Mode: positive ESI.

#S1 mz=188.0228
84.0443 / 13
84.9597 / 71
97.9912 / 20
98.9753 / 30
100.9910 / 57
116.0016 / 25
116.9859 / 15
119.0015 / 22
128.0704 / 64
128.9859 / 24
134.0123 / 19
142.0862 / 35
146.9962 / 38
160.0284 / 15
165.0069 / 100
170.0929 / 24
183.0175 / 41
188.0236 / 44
Probably not a sample metabolite as such: calcium adduct ion, CaC5H10NO4+. Retention 0.4 min.

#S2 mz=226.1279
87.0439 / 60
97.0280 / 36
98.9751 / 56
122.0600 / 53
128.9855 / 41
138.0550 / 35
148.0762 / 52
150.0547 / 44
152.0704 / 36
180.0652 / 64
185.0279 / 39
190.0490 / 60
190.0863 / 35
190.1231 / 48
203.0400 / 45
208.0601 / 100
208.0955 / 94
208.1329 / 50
Unassigned. Retention 0.4 min.

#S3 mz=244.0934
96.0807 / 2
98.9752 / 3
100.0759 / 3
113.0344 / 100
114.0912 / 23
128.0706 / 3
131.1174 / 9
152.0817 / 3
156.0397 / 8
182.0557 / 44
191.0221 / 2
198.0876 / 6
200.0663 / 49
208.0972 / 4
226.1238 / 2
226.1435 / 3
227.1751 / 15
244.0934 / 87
Ion formula probably C9H14N3O5+. This scan alone may not settle the call. Retention 0.5 min.
Peak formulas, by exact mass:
- 113.0344 = C4H5N2O2+
- 114.0912 = C6H12NO+
- 156.0397 = C5H6N3O3+ loss of C4H8O2
- 182.0557 = C7H8N3O3+ loss of C2H6O2
- 198.0876 = C8H12N3O3+ loss of CH2O2
- 200.0663 = C7H10N3O4+ loss of C2H4O
- 244.0934 = C9H14N3O5+ (precursor)

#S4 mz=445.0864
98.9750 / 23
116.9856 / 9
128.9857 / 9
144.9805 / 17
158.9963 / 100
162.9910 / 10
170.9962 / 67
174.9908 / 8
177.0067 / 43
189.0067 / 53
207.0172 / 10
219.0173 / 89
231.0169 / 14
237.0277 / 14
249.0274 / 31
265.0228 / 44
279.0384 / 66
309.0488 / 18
Formula candidates: C11H27O14P2+ (100% of fragment height). Losses from the precursor: C6H12O6 to 265.0228. Retention 0.3 min.

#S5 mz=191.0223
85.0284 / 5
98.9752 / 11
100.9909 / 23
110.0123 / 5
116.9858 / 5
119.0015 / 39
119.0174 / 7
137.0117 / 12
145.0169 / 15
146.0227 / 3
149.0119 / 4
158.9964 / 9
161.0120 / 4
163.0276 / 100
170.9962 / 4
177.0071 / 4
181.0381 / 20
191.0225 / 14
Probably not a sample metabolite as such: calcium adduct ion, CaC5H11O5+. Retention 0.4 min.

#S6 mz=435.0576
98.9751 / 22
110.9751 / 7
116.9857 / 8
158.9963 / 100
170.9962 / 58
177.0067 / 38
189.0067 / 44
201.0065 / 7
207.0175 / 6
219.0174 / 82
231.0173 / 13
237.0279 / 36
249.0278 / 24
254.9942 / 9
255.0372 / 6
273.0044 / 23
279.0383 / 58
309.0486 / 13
Reads as metal adduct ion. Retention 0.3 min.

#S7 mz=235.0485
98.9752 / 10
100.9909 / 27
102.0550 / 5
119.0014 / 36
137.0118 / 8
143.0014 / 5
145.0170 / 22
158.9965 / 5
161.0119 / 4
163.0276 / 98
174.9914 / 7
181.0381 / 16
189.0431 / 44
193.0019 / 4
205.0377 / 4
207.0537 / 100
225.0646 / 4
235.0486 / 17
Reads as metal adduct ion. Retention 0.4 min.

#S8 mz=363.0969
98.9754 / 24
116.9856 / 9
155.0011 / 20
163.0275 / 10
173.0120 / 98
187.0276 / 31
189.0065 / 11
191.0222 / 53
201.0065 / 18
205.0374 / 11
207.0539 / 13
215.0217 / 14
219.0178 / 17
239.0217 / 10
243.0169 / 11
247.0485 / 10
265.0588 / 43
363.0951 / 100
Reads as metal adduct ion. Retention 0.4 min.

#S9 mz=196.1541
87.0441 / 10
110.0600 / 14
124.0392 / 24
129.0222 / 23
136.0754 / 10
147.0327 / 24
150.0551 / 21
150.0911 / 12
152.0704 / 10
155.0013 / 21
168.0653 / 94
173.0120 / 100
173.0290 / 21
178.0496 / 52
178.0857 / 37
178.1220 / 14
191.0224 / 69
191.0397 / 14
Unassigned. Retention 0.4 min.

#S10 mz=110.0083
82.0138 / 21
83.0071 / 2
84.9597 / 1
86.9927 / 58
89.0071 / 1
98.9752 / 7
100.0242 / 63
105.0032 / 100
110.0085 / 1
Probably not a sample metabolite as such: magnesium adduct ion, MgC3H4NO2+. Retention 0.3 min.

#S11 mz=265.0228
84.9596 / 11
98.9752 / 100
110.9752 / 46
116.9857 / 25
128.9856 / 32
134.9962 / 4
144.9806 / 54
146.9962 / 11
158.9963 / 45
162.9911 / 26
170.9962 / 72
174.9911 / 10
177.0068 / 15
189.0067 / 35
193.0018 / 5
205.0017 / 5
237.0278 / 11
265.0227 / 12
Probably not a sample metabolite as such: calcium adduct ion, CaC7H13O8+. Retention 0.3 min.

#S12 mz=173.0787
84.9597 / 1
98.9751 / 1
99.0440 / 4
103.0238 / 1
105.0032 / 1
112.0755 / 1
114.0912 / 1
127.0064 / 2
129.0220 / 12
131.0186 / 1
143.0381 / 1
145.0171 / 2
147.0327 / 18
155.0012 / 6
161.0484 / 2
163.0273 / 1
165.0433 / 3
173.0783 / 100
Ion formula probably C6H14NaO4+. Another ion of the same compound would help confirm this. Retention 0.5 min.

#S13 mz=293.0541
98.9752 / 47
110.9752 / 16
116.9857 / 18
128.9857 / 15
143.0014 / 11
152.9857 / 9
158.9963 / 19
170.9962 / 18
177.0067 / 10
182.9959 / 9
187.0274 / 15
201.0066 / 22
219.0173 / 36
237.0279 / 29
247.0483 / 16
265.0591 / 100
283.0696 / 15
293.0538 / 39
Probably not a sample metabolite as such: calcium adduct ion, CaC9H17O8+. Retention 0.3 min.

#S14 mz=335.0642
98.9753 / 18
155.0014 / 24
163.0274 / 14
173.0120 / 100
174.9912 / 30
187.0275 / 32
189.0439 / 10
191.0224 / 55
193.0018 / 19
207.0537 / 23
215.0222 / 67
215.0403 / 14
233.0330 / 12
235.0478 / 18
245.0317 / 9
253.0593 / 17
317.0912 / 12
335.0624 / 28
Formula candidates: C9H21O9P2+ (88% of fragment height); C10H15N4O7S+ (92% of fragment height). The first would be C9H20O9P2 as [M+H]+. Under C9H21O9P2+: assigned ions: 253.0593 C5H19O7P2+, 233.0330 C5H15O6P2+, 215.0222 C5H13O5P2+, 207.0537 C4H17O5P2+, 193.0018 C2H11O6P2+, 191.0224 C3H13O5P2+, 189.0439 C4H15O4P2+, 187.0275 C4H13O4P2+, 174.9912 C2H9O5P2+, 173.0120 C3H11O4P2+, 163.0274 C2H13O4P2+, 155.0014 C3H9O3P2+. Losses from the precursor: C6H10O5 to 173.0120, C6H12O6 to 155.0014. Retention 0.4 min.

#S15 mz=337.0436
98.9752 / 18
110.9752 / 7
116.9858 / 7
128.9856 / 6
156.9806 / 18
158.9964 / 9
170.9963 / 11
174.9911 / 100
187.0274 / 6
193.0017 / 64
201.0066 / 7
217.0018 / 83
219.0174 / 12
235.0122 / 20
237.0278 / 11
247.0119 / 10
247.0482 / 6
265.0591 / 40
Reads as metal adduct ion. Retention 0.4 min.

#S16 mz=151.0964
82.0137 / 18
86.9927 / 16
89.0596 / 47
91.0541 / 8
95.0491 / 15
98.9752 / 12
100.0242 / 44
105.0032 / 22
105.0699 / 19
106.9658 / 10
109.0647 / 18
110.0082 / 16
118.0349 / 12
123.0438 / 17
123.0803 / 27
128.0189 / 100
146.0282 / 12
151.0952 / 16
Composition C6H15O4+; not identified further. Some main peaks are unassigned, so the spectrum may be mixed. Retention 0.4 min.

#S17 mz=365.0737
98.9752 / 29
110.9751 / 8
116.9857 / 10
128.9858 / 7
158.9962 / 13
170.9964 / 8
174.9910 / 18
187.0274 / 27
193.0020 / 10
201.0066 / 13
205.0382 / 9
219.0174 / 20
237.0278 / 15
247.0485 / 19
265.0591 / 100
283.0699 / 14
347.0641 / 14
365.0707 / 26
Formula candidates: C10H23O10P2+ (100% of fragment height). Losses from the precursor: H2O to 347.0641, C6H10O4 to 219.0174. Retention 0.4 min.

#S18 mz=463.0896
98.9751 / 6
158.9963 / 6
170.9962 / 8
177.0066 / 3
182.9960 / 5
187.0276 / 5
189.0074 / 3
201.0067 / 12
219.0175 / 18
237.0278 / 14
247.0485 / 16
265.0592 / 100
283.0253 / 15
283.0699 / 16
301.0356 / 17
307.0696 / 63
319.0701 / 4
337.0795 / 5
Losses from the precursor: C6H10O5 to 301.0356, C6H12O6 to 283.0253. Retention 0.4 min.

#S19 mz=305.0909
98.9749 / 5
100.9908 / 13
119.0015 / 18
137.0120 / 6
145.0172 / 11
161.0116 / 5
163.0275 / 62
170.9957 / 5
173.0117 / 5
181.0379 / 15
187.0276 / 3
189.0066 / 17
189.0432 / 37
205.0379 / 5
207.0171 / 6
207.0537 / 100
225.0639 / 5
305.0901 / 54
Reads as metal adduct ion. Retention 0.5 min.

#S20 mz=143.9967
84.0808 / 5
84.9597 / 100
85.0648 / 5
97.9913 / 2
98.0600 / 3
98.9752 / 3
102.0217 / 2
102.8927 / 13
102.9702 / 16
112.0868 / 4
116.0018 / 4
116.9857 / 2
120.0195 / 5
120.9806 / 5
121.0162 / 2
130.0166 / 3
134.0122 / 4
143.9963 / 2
Reads as inorganic or metal-containing ion. Retention 0.3 min.

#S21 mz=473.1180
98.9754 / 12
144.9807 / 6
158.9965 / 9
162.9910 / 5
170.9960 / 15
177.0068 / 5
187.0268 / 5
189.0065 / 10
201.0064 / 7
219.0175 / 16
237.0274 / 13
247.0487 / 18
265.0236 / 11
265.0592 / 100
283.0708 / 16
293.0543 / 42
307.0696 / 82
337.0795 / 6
Formula candidates: C14H27N4O10P2+ (100% of fragment height); C13H31O14P2+ (97% of fragment height). Losses from the precursor: C6H12O6 to 293.0543. Retention 0.4 min.

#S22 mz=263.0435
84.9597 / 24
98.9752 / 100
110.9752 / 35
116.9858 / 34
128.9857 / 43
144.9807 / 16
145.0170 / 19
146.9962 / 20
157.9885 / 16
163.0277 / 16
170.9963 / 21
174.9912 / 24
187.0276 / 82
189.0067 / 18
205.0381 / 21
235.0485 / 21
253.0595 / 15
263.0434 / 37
Probably not a sample metabolite as such: calcium adduct ion, CaC8H15O7+. Retention 0.4 min.

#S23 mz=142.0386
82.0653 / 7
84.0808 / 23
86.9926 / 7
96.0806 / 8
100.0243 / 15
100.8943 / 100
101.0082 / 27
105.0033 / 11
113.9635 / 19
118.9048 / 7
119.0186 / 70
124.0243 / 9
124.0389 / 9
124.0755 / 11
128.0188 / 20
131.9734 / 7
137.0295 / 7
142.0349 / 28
No annotation. Retention 0.4 min.

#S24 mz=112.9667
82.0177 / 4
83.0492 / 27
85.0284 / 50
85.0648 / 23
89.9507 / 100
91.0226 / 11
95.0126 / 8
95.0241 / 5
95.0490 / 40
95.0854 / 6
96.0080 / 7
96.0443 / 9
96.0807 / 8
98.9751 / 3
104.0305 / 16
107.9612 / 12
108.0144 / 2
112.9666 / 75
Unassigned. Retention 0.5 min.

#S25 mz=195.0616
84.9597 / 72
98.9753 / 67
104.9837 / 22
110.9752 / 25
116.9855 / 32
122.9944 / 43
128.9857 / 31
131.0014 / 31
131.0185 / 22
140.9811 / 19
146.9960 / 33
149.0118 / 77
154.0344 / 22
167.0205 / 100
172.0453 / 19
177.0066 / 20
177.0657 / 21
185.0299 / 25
Ion formula probably C6H15N2OS2+. The call may need more than this one scan. Some main peaks are unassigned, so the spectrum may be mixed. Retention 0.4 min.

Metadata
Species named by the depositors: Homo sapiens
MS platform: Q Exactive
Sample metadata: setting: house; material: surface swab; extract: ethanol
Study: Homechem LCMS data
